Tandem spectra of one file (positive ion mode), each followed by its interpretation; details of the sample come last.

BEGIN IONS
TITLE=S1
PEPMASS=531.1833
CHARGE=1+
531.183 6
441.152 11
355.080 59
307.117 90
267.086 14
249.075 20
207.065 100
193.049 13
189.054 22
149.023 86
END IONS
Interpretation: Ion formula probably C27H31O11+. Estimated probability 0.53. tR 15.8 min.
Peak assignments: 149.023 = C8H5O3+; 189.054 = C11H9O3+; 193.049 = C10H9O4+; 207.065 = C11H11O4+; 249.075 = C13H13O5+; 267.086 = C13H15O6+; 307.117 = C16H19O6+; 355.080 = C19H15O7+; 441.152 = C24H25O8+ loss of C3H6O3; 531.183 = C27H31O11+ (precursor)

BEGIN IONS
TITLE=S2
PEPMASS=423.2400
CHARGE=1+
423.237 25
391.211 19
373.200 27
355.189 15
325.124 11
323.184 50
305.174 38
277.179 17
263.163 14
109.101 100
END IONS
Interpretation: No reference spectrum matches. No confident formula. Fragments with one fitting formula: 109.101 C8H13+. tR 10.6 min.

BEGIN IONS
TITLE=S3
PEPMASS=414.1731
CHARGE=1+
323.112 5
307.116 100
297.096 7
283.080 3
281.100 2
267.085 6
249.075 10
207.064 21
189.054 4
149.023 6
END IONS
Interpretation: Likely formula C19H24O9 ([M+NH4]+, ion C19H28NO9+). Estimated probability 0.87. tR 12.2 min.
Peak assignments: 149.023 = C8H5O3+; 207.064 = C11H11O4+; 249.075 = C13H13O5+; 267.085 = C13H15O6+; 297.096 = C14H17O7+; 307.116 = C16H19O6+; 323.112 = C16H19O7+ loss of C3H9NO2

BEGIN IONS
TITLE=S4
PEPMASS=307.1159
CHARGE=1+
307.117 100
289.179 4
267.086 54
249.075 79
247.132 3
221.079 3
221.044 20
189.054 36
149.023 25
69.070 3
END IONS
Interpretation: Ion formula probably C16H19O6+. Estimated probability 0.72. tR 12.8 min.
Peak assignments: 149.023 = C8H5O3+; 189.054 = C11H9O3+; 221.044 = C11H9O5+ loss of C5H10O; 249.075 = C13H13O5+ loss of C3H6O; 267.086 = C13H15O6+ loss of C3H4; 307.117 = C16H19O6+ (precursor)

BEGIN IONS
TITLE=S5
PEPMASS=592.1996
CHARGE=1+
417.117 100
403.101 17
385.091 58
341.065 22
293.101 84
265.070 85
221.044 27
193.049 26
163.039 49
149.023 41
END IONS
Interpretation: Ion formula probably C28H34NO13+. Estimated probability 0.60. tR 16.3 min.
Peak assignments: 149.023 = C8H5O3+; 163.039 = C9H7O3+; 193.049 = C10H9O4+; 221.044 = C11H9O5+; 265.070 = C13H13O6+; 293.101 = C15H17O6+; 341.065 = C18H13O7+; 385.091 = C20H17O8+; 403.101 = C20H19O9+; 417.117 = C21H21O9+

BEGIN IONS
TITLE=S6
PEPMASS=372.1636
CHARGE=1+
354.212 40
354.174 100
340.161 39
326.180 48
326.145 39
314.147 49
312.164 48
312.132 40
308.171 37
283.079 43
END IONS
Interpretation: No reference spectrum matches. No confident formula. tR 11.6 min.

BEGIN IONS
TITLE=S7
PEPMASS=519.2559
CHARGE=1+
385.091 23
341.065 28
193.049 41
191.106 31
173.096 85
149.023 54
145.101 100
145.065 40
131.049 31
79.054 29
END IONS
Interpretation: Ion formula probably C28H39O9+. This ion alone may not settle the call. Estimated probability 0.52. tR 13.3 min.
Peak assignments: 79.054 = C6H7+; 131.049 = C9H7O+; 145.065 = C10H9O+; 145.101 = C11H13+; 149.023 = C8H5O3+; 173.096 = C12H13O+; 191.106 = C12H15O2+; 193.049 = C10H9O4+

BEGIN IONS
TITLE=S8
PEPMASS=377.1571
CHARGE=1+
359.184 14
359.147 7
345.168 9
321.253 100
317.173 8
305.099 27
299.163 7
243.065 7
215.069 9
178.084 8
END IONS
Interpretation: Likely formula C20H24O7 ([M+H]+, ion C20H25O7+). tR 10.8 min.

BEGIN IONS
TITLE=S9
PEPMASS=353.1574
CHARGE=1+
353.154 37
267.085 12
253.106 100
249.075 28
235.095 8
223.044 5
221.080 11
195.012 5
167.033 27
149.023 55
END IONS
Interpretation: Likely formula C18H24O7 ([M+H]+, ion C18H25O7+). Estimated probability 0.89. tR 13.2 min.
Peak assignments: 149.023 = C8H5O3+; 167.033 = C8H7O4+; 221.080 = C12H13O4+; 235.095 = C13H15O4+; 249.075 = C13H13O5+; 253.106 = C13H17O5+; 267.085 = C13H15O6+ loss of C5H10O; 353.154 = C18H25O7+ (precursor)

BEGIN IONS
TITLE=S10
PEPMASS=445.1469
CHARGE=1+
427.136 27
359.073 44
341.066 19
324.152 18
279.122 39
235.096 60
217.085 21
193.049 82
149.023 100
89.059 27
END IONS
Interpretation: Likely formula C23H24O9 ([M+H]+, ion C23H25O9+). Estimated probability 0.84. tR 14.2 min.
Peak assignments: 89.059 = C4H9O2+; 149.023 = C8H5O3+; 193.049 = C10H9O4+; 217.085 = C13H13O3+; 235.096 = C13H15O4+; 279.122 = C15H19O5+; 427.136 = C23H23O8+ loss of H2O

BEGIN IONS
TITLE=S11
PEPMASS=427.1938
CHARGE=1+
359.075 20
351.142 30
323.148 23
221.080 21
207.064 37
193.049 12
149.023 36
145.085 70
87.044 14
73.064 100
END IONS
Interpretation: Likely formula C21H30O9 ([M+H]+, ion C21H31O9+). Estimated probability 0.84. tR 14.4 min.
Peak assignments: 73.064 = C4H9O+; 87.044 = C4H7O2+; 145.085 = C7H13O3+; 149.023 = C8H5O3+; 193.049 = C10H9O4+; 207.064 = C11H11O4+; 221.080 = C12H13O4+; 323.148 = C17H23O6+; 351.142 = C18H23O7+ loss of C3H8O2

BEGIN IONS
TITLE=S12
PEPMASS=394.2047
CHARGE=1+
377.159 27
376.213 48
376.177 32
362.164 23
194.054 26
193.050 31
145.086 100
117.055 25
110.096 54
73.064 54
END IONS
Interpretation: Composition C17H32NO9+; not identified further. This ion alone may not settle the call. tR 10.4 min.

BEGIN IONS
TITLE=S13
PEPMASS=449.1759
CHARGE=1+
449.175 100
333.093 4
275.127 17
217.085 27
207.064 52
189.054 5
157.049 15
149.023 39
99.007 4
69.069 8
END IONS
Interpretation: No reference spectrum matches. Formula candidates: C27H29O4S+ 0.40; C21H30NaO9+ 0.14. Fragments with one fitting formula: 157.049 C7H9O4+, 99.007 C4H3O3+, 69.069 C5H9+. tR 14.0 min.

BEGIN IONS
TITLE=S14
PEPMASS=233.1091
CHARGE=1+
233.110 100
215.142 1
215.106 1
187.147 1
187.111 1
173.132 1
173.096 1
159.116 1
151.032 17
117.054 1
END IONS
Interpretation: Tentatively N-Cyclohexyl-1,3-benzothiazol-2-amine, c1ccc2sc(NC3CCCCC3)nc2c1 or a related isomer (C13H16N2S, [M+H]+). This scan alone may not settle the call. Estimated probability 0.51. tR 10.0 min.
Peak assignments: 151.032 = C7H7N2S+ loss of C6H10; 159.116 = C12H15+ loss of CH2N2S; 173.132 = C13H17+ loss of N2S; 233.110 = C13H17N2S+ (precursor)

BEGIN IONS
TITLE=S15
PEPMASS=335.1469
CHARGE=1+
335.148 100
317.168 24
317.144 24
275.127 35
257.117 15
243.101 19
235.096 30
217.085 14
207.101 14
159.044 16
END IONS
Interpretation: Ion formula probably C18H23O6+. Estimated probability 0.82. tR 10.1 min.
Peak assignments: 159.044 = C10H7O2+; 207.101 = C12H15O3+; 217.085 = C13H13O3+; 235.096 = C13H15O4+; 243.101 = C15H15O3+ loss of C3H8O3; 257.117 = C16H17O3+ loss of C2H6O3; 275.127 = C16H19O4+ loss of C2H4O2; 335.148 = C18H23O6+ (precursor)

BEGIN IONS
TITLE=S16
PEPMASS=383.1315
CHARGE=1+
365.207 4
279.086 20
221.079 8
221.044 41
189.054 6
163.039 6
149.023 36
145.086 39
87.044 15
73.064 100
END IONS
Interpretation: Ion formula probably C18H23O9+. Estimated probability 0.52. tR 14.9 min.
Peak assignments: 73.064 = C4H9O+; 87.044 = C4H7O2+; 145.086 = C7H13O3+; 149.023 = C8H5O3+; 163.039 = C9H7O3+; 189.054 = C11H9O3+; 221.044 = C11H9O5+; 279.086 = C14H15O6+

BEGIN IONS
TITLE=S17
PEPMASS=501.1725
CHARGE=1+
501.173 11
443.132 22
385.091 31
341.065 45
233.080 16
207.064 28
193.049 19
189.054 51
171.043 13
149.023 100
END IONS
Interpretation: Likely formula C26H28O10 ([M+H]+, ion C26H29O10+). Estimated probability 0.85. tR 15.5 min.
Peak assignments: 149.023 = C8H5O3+; 171.043 = C11H7O2+; 189.054 = C11H9O3+; 193.049 = C10H9O4+; 207.064 = C11H11O4+; 233.080 = C13H13O4+; 341.065 = C18H13O7+; 385.091 = C20H17O8+; 443.132 = C23H23O9+ loss of C3H6O; 501.173 = C26H29O10+ (precursor)

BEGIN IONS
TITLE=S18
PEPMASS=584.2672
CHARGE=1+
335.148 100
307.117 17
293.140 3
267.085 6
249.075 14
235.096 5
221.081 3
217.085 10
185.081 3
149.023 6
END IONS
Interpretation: Likely formula C28H38O12 ([M+NH4]+, ion C28H42NO12+). Estimated probability 0.73. tR 16.2 min.
Peak assignments: 149.023 = C8H5O3+; 217.085 = C13H13O3+; 235.096 = C13H15O4+; 249.075 = C13H13O5+; 267.085 = C13H15O6+; 307.117 = C16H19O6+; 335.148 = C18H23O6+

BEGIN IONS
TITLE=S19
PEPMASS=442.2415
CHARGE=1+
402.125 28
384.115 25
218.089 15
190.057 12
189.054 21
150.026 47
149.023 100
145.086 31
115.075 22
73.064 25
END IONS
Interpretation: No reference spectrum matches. No confident formula. Fragments with one fitting formula: 145.086 C7H13O3+, 115.075 C6H11O2+, 73.064 C4H9O+. tR 15.2 min.

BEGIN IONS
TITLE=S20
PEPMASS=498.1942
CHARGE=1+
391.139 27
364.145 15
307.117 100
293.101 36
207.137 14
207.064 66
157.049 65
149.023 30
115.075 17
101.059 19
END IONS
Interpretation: Likely formula C23H28O11 ([M+NH4]+, ion C23H32NO11+). Estimated probability 0.89. tR 14.3 min.
Peak assignments: 101.059 = C5H9O2+; 115.075 = C6H11O2+; 149.023 = C8H5O3+; 157.049 = C7H9O4+; 207.064 = C11H11O4+; 207.137 = C13H19O2+; 293.101 = C15H17O6+; 307.117 = C16H19O6+; 391.139 = C20H23O8+

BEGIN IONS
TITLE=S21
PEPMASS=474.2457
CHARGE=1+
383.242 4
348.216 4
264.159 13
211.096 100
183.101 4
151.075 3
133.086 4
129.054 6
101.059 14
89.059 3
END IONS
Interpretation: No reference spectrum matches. Formula candidates: C26H36NO7+ 0.84. If C26H36NO7+: peaks explained: 264.159 C15H22NO3+, 211.096 C11H15O4+, 183.101 C10H15O3+, 129.054 C6H9O3+, 101.059 C5H9O2+. tR 14.4 min.

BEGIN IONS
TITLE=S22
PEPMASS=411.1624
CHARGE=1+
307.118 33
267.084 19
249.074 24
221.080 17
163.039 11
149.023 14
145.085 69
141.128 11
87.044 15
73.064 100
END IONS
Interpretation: Likely formula C20H26O9 ([M+H]+, ion C20H27O9+). Estimated probability 0.78. tR 15.0 min.
Peak assignments: 73.064 = C4H9O+; 87.044 = C4H7O2+; 141.128 = C9H17O+; 145.085 = C7H13O3+; 149.023 = C8H5O3+; 163.039 = C9H7O3+; 221.080 = C12H13O4+; 249.074 = C13H13O5+; 307.118 = C16H19O6+

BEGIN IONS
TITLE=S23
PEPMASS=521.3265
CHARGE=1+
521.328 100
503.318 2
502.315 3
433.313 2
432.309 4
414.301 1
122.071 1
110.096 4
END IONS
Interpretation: Composition C24H50NaO10+; not identified further. This ion alone may not settle the call. tR 10.4 min.

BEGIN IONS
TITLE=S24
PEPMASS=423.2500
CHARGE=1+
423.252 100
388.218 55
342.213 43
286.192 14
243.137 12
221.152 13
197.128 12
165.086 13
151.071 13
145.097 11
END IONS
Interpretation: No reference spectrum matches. No confident formula. Fragments with one fitting formula: 145.097 C6H13N2O2+. tR 12.1 min.

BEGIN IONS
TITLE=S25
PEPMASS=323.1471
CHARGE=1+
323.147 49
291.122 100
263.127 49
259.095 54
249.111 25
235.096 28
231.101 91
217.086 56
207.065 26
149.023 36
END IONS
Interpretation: Tentatively COC(=O)CCC(C)=CCC1=C(C)C(=O)C(OC)=C(OC)C1=O or a related isomer (C17H22O6, [M+H]+). Estimated probability 0.50. tR 14.9 min.
Peak assignments: 149.023 = C8H5O3+; 207.065 = C11H11O4+; 217.086 = C13H13O3+; 231.101 = C14H15O3+ loss of C3H8O3; 235.096 = C13H15O4+ loss of C4H8O2; 249.111 = C14H17O4+ loss of C3H6O2; 259.095 = C15H15O4+ loss of C2H8O2; 263.127 = C15H19O4+ loss of C2H4O2; 291.122 = C16H19O5+ loss of CH4O; 323.147 = C17H23O6+ (precursor)
Structure candidates for C17H22O6 [M+H]+, most likely first: 0.18 COC(=O)CCC(C)=CCC1=C(C)C(=O)C(OC)=C(OC)C1=O; 0.03 COC(=O)C1CCC(C2=C(C)C(=O)C(OC)=C(OC)C2=O)CC1; 0.79 not listed

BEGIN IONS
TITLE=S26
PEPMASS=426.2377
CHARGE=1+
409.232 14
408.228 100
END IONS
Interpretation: Likely formula C23H36ClNO4 ([M+H]+, ion C23H37ClNO4+). Estimated probability 0.82. tR 8.8 min.
Peak assignments: 408.228 = C23H35ClNO3+ loss of H2O
Structure candidates for C23H36ClNO4 [M+H]+, most likely first: 0.45 CC(=CCC1CCCC2(CCCC2C(C)C=CC(O)C=C(Cl)CCO)N1)C(=O)O; 0.55 not listed

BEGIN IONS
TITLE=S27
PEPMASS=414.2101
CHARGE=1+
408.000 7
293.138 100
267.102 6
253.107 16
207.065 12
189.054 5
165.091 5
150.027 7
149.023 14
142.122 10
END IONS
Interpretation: Ion formula probably C20H32NO8+. This ion alone may not settle the call. Estimated probability 0.89. tR 14.8 min.
Peak assignments: 149.023 = C8H5O3+; 189.054 = C11H9O3+; 207.065 = C11H11O4+; 267.102 = C17H15O3+; 293.138 = C16H21O5+

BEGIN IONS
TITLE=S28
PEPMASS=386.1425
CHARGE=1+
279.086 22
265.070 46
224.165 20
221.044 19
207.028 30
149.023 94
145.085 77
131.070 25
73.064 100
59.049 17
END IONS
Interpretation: Ion formula probably C17H24NO9+. Estimated probability 0.51. tR 12.1 min.
Peak assignments: 59.049 = C3H7O+; 73.064 = C4H9O+; 131.070 = C6H11O3+; 145.085 = C7H13O3+; 149.023 = C8H5O3+; 207.028 = C10H7O5+; 221.044 = C11H9O5+; 265.070 = C13H13O6+; 279.086 = C14H15O6+

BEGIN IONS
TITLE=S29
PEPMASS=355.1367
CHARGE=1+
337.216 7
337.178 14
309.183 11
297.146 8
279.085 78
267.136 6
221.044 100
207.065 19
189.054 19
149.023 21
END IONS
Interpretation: Likely formula C17H22O8 ([M+H]+, ion C17H23O8+). Estimated probability 0.85. tR 11.9 min.
Peak assignments: 149.023 = C8H5O3+; 189.054 = C11H9O3+; 207.065 = C11H11O4+; 221.044 = C11H9O5+; 279.085 = C14H15O6+ loss of C3H8O2

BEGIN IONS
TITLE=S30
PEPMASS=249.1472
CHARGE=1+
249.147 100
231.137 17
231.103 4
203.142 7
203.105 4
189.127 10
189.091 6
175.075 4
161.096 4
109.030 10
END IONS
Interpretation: Likely formula C15H20O3 ([M+H]+, ion C15H21O3+). Estimated probability 0.80. tR 10.7 min.
Peak assignments: 161.096 = C11H13O+ loss of C4H8O2; 175.075 = C11H11O2+ loss of C4H10O; 189.091 = C12H13O2+ loss of C3H8O; 189.127 = C13H17O+ loss of C2H4O2; 203.105 = C13H15O2+ loss of C2H6O; 203.142 = C14H19O+ loss of CH2O2; 231.137 = C15H19O2+ loss of H2O; 249.147 = C15H21O3+ (precursor)

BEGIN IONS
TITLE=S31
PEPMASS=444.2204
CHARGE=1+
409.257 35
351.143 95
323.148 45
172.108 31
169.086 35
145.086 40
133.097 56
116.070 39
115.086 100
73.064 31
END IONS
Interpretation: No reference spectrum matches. No confident formula. Fragments with one fitting formula: 172.108 C7H14N3O2+, 169.086 C9H13O3+, 145.086 C7H13O3+, 133.097 C5H13N2O2+, 116.070 C5H10NO2+, 115.086 C5H11N2O+, 73.064 C4H9O+. tR 13.9 min.

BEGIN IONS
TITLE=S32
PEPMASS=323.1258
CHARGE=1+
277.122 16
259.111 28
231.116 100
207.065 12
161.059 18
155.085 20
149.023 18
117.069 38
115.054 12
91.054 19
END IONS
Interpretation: Likely formula C20H18O4 ([M+H]+, ion C20H19O4+). Estimated probability 0.84. tR 15.5 min.
Peak assignments: 91.054 = C7H7+; 115.054 = C9H7+; 117.069 = C9H9+; 149.023 = C8H5O3+; 155.085 = C12H11+; 161.059 = C10H9O2+; 207.065 = C11H11O4+; 231.116 = C18H15+ loss of C2H4O4; 259.111 = C19H15O+ loss of CH2O2 + H2O; 277.122 = C19H17O2+ loss of CH2O2
Structure candidates for C20H18O4 [M+H]+, most likely first: 0.19 3,6-diphenylcyclohex-4-ene-1,2-dicarboxylic acid, O=C(O)C1C(c2ccccc2)C=CC(c2ccccc2)C1C(=O)O; 0.06 3-(2-oxo-5-phenyloxolan-3-yl)-5-phenyloxolan-2-one, O=C1OC(c2ccccc2)CC1C1CC(c2ccccc2)OC1=O; 0.75 not listed

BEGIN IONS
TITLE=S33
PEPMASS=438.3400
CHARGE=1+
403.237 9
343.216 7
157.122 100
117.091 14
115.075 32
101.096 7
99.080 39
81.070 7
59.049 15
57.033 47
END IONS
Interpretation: Likely formula C22H44O7 ([M+NH4]+, ion C22H48NO7+). Estimated probability 0.72. tR 14.8 min.
Peak assignments: 57.033 = C3H5O+; 59.049 = C3H7O+; 81.070 = C6H9+; 99.080 = C6H11O+; 101.096 = C6H13O+; 115.075 = C6H11O2+; 117.091 = C6H13O2+; 157.122 = C9H17O2+

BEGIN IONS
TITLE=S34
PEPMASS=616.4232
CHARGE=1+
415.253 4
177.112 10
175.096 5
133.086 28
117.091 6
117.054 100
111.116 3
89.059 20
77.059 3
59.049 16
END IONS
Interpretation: Likely formula C29H58O12 ([M+NH4]+, ion C29H62NO12+). Likely class: Carboxylic acids and derivatives. This scan alone may not settle the call. Estimated probability 0.91. tR 14.3 min.
Peak assignments: 59.049 = C3H7O+; 89.059 = C4H9O2+; 117.054 = C5H9O3+; 117.091 = C6H13O2+; 133.086 = C6H13O3+; 175.096 = C8H15O4+; 177.112 = C8H17O4+
Structure candidates for C29H58O12 [M+NH4]+, most likely first: 0.39 CCCCCCCCOCCOCCOCCOCCOCCOCCOCCOCCOCCOCC(=O)OC; 0.61 not listed

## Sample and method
Source given for the study: environmental samples
Mass spectrometer: LTQ Orbitrap Elite
Preparation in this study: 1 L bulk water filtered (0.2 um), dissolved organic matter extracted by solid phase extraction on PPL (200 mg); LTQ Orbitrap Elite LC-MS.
Extract: solid phase extraction, PPL 200 mg
Material: bulk seawater dissolved organic matter
Study: IIN - SeaScape2019 Bloom1+2 Bulk Water Community Metabolome (DOM)
Repository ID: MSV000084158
